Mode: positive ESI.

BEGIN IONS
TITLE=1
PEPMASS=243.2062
84.0445 73 C4H6NO+
87.0436 84 C4H7O2+
99.0906 31
100.0758 115 C5H10NO+
102.0548 999 C4H8NO2+
109.1009 25
120.0654 591
127.1117 183 C8H15O+
END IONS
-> Tentative composition C13H27N2O2+. Class: Carboxylic acids and derivatives. Estimated probability 0.64. Eluted at 7.6 min.

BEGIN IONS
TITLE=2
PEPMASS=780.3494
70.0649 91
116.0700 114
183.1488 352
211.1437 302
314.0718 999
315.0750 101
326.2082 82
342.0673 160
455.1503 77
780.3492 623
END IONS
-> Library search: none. No formula scored well. By mass alone: 116.0700 C5H10NO2+, 70.0649 C4H8N+. Eluted at 8.2 min.

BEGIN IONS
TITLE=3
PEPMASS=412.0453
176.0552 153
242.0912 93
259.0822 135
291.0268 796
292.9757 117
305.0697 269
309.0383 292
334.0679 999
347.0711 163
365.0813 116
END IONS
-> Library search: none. Candidate ion formulas, none certain: C15H19KNO8S+ 0.15. Eluted at 8.3 min.

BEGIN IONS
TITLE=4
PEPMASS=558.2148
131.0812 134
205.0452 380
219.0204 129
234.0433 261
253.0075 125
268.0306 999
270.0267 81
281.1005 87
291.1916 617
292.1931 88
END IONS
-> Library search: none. No formula scored well. By mass alone: 131.0812 C5H11N2O2+. Eluted at 8.4 min.

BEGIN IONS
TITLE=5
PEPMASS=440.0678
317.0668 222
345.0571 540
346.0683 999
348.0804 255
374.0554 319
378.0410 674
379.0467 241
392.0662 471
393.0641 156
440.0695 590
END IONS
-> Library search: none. Candidate ion formulas, none certain: C17H19N3O7PS+ 0.11. Losses from the precursor: CH4S to 392.0662. Eluted at 8.5 min.

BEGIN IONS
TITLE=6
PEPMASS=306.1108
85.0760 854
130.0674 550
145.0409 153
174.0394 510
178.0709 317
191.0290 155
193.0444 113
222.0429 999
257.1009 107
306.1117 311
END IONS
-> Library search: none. Candidate ion formulas, none certain: C11H20N3O5S+ 0.27. By mass alone: 85.0760 C4H9N2+. Eluted at 8.5 min.

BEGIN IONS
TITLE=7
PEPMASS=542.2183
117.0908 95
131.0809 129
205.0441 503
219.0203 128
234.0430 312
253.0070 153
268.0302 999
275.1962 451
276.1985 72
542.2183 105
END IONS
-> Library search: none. No formula scored well. By mass alone: 131.0809 C5H11N2O2+. Eluted at 8.7 min.

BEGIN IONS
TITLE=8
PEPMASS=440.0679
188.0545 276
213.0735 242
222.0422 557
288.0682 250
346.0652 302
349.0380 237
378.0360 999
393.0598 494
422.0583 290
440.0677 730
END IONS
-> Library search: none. No formula scored well. Losses from the precursor: H2O to 422.0583. Eluted at 9.4 min.

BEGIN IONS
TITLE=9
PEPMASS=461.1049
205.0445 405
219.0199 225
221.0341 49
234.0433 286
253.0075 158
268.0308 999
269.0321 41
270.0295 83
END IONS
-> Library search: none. Candidate ion formulas, none certain: C16H22N4O10P+ 0.12. Eluted at 10.7 min.

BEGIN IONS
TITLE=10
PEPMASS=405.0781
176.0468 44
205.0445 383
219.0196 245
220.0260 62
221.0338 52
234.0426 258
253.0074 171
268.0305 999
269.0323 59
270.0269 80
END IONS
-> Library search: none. No formula scored well. Eluted at 10.8 min.

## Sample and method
Source: Burkholderia cenocepacia
Instrument: impact II
Extract: C18 SPE
Strain: K56-2
Genotype: hmgA mutant (pyomelanin-producing)
Medium: M9 minimal medium
Method: positive mode, impact II
Dataset: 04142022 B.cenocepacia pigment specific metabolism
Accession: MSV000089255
